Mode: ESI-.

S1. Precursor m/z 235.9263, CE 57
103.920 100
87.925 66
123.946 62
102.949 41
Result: Reads as inorganic or metal-containing ion. Elutes at 478 s.

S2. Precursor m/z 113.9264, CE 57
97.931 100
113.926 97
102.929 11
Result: Reads as inorganic or metal-containing ion. A better scan would help confirm this. Elutes at 479 s.

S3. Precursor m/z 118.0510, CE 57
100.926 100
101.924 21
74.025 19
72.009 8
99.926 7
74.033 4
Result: Best ion formula, uncertain: C4H8NO3-. This spectrum alone may not be enough to confirm it. The spectrum may be mixed. Elutes at 479 s.

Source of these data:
Source given for the study: Eggerthella lenta
Instrument: Thermo Q Exactive HF hybrid Orbitrap
Sample: arg group: HR; strain: 2243; sample: HR_2243_TP4i_3; time point: TP4; material: Bacterial culture supernatant; chromatography: HILIC; ACQUITY UPLC BEH Amide (150 x 2.1mm,1.7um)
Title: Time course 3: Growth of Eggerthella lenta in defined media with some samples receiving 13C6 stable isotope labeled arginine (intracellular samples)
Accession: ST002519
